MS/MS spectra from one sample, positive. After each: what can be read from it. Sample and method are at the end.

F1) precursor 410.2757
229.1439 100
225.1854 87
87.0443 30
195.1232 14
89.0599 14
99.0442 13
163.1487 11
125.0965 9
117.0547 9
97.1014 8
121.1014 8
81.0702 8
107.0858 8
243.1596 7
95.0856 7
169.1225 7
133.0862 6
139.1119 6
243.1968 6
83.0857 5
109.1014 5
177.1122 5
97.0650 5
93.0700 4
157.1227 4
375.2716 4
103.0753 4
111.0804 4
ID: Candidate ion formulas, none certain: C19H40NO8+, score 0.42. Low-mass fragments fit 169.1225 C10H17O2+, 163.1487 C12H19+, 139.1119 C9H15O+, 125.0965 C8H13O+, 121.1014 C9H13+, 117.0547 C5H9O3+, 109.1014 C8H13+, 107.0858 C8H11+, 99.0442 C5H7O2+, 97.1014 C7H13+, 95.0856 C7H11+, 89.0599 C4H9O2+, 87.0443 C4H7O2+, 83.0857 C6H11+, 81.0702 C6H9+. Observed at 8.9 min.

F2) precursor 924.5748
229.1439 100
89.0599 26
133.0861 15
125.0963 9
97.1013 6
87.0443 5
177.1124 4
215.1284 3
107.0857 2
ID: Low-mass fragments fit 125.0963 C8H13O+, 97.1013 C7H13+, 89.0599 C4H9O2+. Observed at 8.2 min.

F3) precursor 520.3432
520.3432 100 C25H50N3O6S+ (precursor)
221.1541 14 C14H21O2+
300.2328 14
89.0599 5
133.0863 3
379.2491 3 C22H35O5+
206.1905 3 C14H24N+
95.0495 2 C6H7O+
164.1436 2 C11H18N+
136.1121 2 C9H14N+
163.1359 2 C11H17N+•
124.1124 2 C8H14N+
305.2116 2
107.0857 2 C8H11+
95.0858 2 C7H11+
135.1042 2 C9H13N+•
459.2147 2
93.0700 1 C7H9+
133.1014 1
204.1752 1 C14H22N+
97.1013 1 C7H13+
137.0600 1 C8H9O2+
121.1014 1 C9H13+
177.1123 1
119.0857 1 C9H11+
161.0965 1 C11H13O+
162.1280 1 C11H16N+
81.0700 1 C6H9+
ID: Ion formula probably C25H50N3O6S+. This spectrum alone may not be enough to confirm it. Observed at 8.6 min.

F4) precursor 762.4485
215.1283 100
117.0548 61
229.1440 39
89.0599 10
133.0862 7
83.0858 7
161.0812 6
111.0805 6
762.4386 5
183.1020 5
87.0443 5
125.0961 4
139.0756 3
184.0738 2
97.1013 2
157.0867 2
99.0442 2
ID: Low-mass fragments fit 161.0812 C7H13O4+, 117.0548 C5H9O3+, 111.0805 C7H11O+, 89.0599 C4H9O2+, 83.0858 C6H11+. Observed at 8.4 min.

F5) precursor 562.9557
75.0000 100 C3H4Cl+
87.0079 67 C3H3O3+
250.9800 16
151.0314 16 C9H8Cl+
196.9922 14 C10H7Cl2+
161.0009 13
158.9763 8 C7H5Cl2+
562.9562 8 C25H15Cl4N2O3S+ (precursor)
206.9533 8
187.0078 8 C9H9Cl2+
215.0027 7 C10H9Cl2O+
500.9384 7 C23H9Cl4N2O3+ (loss of C2H6S)
184.9918 7 C9H7Cl2+
115.0541 7 C9H7+
136.9559 6 C4H3Cl2O+
105.0182 6
286.9552 5
162.0233 5
105.0699 5 C8H9+
170.9769 5 C8H5Cl2+
89.0598 5
143.0338 5
91.0543 5 C7H7+
172.9922 4 C8H7Cl2+
179.0258 4 C10H8ClO+
189.0469 4 C12H10Cl+
109.0647 4
196.9763 4
ID: Ion formula probably C25H15Cl4N2O3S+. Observed at 8.8 min.

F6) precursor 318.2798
318.2798 100 C21H36NO+ (precursor)
91.0544 41 C7H7+
226.2169 27 C14H28NO+ (loss of C7H8)
183.1745 2 C12H23O+
301.1801 2
111.0442 2
101.0600 2
99.0806 2
113.0962 1
95.0859 1
154.1313 1
129.0548 1
112.0478 1
ID: C21H36NO+; most likely C21H36NO as [M]+. No structure assigned. Likely class: Benzene and substituted derivatives. Observed at 8.5 min.
Structure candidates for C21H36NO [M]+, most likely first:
- CCCCCCC(=O)CCCCC[N+](C)(C)Cc1ccccc1 (in silico) 0.18
- other 0.82

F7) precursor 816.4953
215.1283 100 C11H19O4+
229.1439 16 C12H21O4+
259.1544 15 C13H23O5+
303.1805 7 C15H27O6+
125.0963 7 C8H13O+
97.1014 6 C7H13+
197.1174 5 C11H17O3+
89.0599 5 C4H9O2+
117.0548 4 C5H9O3+
241.1435 3
347.2070 3
99.0442 3
133.0862 3
107.0858 2
816.5032 2 C38H74NO17+ (precursor)
199.1334 2
ID: Ion formula probably C38H74NO17+. Observed at 8.9 min.
Structure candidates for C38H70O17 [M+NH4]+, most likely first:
- O=C(O)CCCCCCCC(=O)OCCOCCOCCOCCOCCOCCOCCOCCOCCOCCOC(=O)CCCCCCCC(=O)O (in silico) 0.20
- other 0.80

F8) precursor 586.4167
89.0599 100 C4H9O2+
139.1120 75 C9H15O+
133.0861 56
183.1382 39 C11H19O2+
140.1153 29
121.1014 25 C9H13+
215.1282 25 C11H19O4+
229.1439 20 C12H21O4+
171.1382 17 C10H19O2+
184.1416 17
81.0702 17 C6H9+
90.0632 15
177.1123 13 C8H17O4+
87.0443 12 C4H7O2+
93.0700 12 C7H9+
131.0705 12 C6H11O3+
117.0548 11 C5H9O3+
134.0895 11
122.1047 11
95.0857 10 C7H11+
97.1013 10 C7H13+
97.0650 8 C6H9O+
117.0911 7 C6H13O2+
111.1170 7 C8H15+
586.4155 7 C28H60NO11+ (precursor)
172.1416 6
79.0546 5 C6H7+
82.0734 4
ID: C28H60NO11+; most likely C28H56O11 as [M+NH4]+. No structure assigned. A better scan would help confirm this. Observed at 8.4 min.

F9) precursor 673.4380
89.0599 100 C4H9O2+
139.1120 86 C9H15O+
133.0862 58
183.1383 32 C11H19O2+
121.1014 30 C9H13+
171.1383 19 C10H19O2+
81.0701 17 C6H9+
177.1126 13 C8H17O4+
93.0701 12 C7H9+
87.0442 11 C4H7O2+
111.1169 10 C8H15+
117.0911 10 C6H13O2+
97.0650 10 C6H9O+
97.1015 8 C7H13+
95.0856 8 C7H11+
79.0545 4 C6H7+
83.0494 4
215.1649 3
131.0708 3
215.1282 3
245.1749 3
115.0756 3
201.1493 2
221.1386 2
107.0706 2
99.0444 2
ID: Ion formula probably C32H65O14+. Observed at 8.5 min.

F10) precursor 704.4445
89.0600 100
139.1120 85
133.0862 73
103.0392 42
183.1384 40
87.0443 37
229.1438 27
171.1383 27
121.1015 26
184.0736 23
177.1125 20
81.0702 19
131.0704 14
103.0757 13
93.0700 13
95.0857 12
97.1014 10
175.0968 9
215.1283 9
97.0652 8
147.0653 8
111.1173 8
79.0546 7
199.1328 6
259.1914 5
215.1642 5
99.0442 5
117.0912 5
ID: Candidate ion formulas, none certain: C32H66NO15+, score 0.43. Low-mass fragments fit 171.1383 C10H19O2+, 147.0653 C6H11O4+, 139.1120 C9H15O+, 131.0704 C6H11O3+, 121.1015 C9H13+, 117.0912 C6H13O2+, 111.1173 C8H15+, 103.0757 C5H11O2+, 103.0392 C4H7O3+, 99.0442 C5H7O2+, 97.1014 C7H13+, 97.0652 C6H9O+, 95.0857 C7H11+, 93.0700 C7H9+, 89.0600 C4H9O2+, 87.0443 C4H7O2+, 81.0702 C6H9+, 79.0546 C6H7+. Observed at 8.7 min.

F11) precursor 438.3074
183.1384 100 C11H19O2+
139.1120 23 C9H15O+
421.2797 22 C21H41O8+ (loss of NH3)
89.0599 16 C4H9O2+
121.1014 16 C9H13+
438.3051 13 C21H44NO8+ (precursor)
81.0702 13 C6H9+
117.0549 13 C5H9O3+
201.1489 12 C11H21O3+
245.1753 12 C13H25O4+
95.0857 11 C7H11+
133.0863 10
93.0701 9 C7H9+
229.1435 7 C12H21O4+
230.1476 7
99.0442 7 C5H7O2+
97.0651 6 C6H9O+
306.2429 5 C19H32NO2+
221.0549 5
107.0858 5 C8H11+
215.1271 5
97.1015 5 C7H13+
199.1327 5 C11H19O3+
109.0653 4 C7H9O+
289.2016 4 C15H29O5+
157.1229 4 C9H17O2+
119.0860 4 C9H11+
109.1015 4 C8H13+
ID: C21H44NO8+; most likely C21H40O8 as [M+NH4]+. No structure assigned. Observed at 8.8 min.

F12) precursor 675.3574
675.3583 100 C31H56NaO14+ (precursor)
89.0599 20 C4H9O2+
133.0862 12
139.1120 12 C9H15O+
229.1443 7 C12H21O4+
93.0700 5 C7H9+
140.1153 5
230.1476 5
121.1014 5 C9H13+
183.1381 5 C11H19O2+
87.0442 4 C4H7O2+
171.1385 4 C10H19O2+
81.0701 3 C6H9+
90.0632 3
139.0159 3
177.1126 3 C8H17O4+
134.0893 3
184.1417 2
117.0548 2 C5H9O3+
95.0857 2 C7H11+
97.1013 2 C7H13+
135.1174 2 C10H15+
133.1015 2
97.0650 2 C6H9O+
107.0854 2 C8H11+
109.1014 2 C8H13+
215.1292 2
159.1174 1 C12H15+
ID: C31H56NaO14+; most likely C31H56O14 as [M+Na]+. No structure assigned. Another ion of the same compound would help confirm this. Observed at 8.4 min.

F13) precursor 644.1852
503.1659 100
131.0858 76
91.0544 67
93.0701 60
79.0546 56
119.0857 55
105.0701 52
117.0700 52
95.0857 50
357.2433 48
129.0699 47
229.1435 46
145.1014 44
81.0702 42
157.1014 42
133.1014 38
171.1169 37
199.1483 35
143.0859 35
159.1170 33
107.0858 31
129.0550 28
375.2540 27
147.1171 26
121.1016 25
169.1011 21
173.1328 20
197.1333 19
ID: Neutral losses: C2H8NO4P to 503.1659. Low-mass fragments fit 173.1328 C13H17+, 171.1169 C13H15+, 169.1011 C13H13+, 159.1170 C12H15+, 157.1014 C12H13+, 147.1171 C11H15+, 145.1014 C11H13+, 143.0859 C11H11+, 131.0858 C10H11+, 129.0699 C10H9+, 129.0550 C6H9O3+, 121.1016 C9H13+, 119.0857 C9H11+, 117.0700 C9H9+, 107.0858 C8H11+, 105.0701 C8H9+, 95.0857 C7H11+, 93.0701 C7H9+, 91.0544 C7H7+, 81.0702 C6H9+, 79.0546 C6H7+. Observed at 8.9 min.

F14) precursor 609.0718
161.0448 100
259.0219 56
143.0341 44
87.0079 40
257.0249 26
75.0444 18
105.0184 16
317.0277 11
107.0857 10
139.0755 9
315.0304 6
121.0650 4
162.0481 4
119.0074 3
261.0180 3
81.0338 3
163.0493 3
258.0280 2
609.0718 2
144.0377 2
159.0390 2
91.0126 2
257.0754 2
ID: Low-mass fragments fit 161.0448 C6H9O5+, 143.0341 C6H7O4+, 139.0755 C8H11O2+, 107.0857 C8H11+, 105.0184 C3H5O4+, 87.0079 C3H3O3+, 75.0444 C3H7O2+. Observed at 8.5 min.

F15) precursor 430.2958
263.1050 100
430.2961 89 C26H40NO4+ (precursor)
96.0809 79 C6H10N+
112.0759 73 C6H10NO+
95.0493 16 C6H7O+
95.0857 15 C7H11+
109.0649 15 C7H9O+
93.0701 12 C7H9+
107.0857 11 C8H11+
81.0701 10 C6H9+
109.1014 10 C8H13+
121.1014 10 C9H13+
81.0338 9 C5H5O+
119.0859 9 C9H11+
121.0651 9 C8H9O+
123.0807 9 C8H11O+
124.0760 8 C7H10NO+
91.0544 7 C7H7+
135.0807 7 C9H11O+
105.0702 7 C8H9+
126.0917 7 C7H12NO+
133.1013 7
145.1014 6 C11H13+
97.0651 6 C6H9O+
412.2876 6
147.1171 6 C11H15+
94.0653 5 C6H8N+
79.0545 5 C6H7+
ID: Composition C26H40NO4+; not identified further. Observed at 8.3 min.

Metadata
Source given for the study: environmental samples
Instrument: Q Exactive
Preparation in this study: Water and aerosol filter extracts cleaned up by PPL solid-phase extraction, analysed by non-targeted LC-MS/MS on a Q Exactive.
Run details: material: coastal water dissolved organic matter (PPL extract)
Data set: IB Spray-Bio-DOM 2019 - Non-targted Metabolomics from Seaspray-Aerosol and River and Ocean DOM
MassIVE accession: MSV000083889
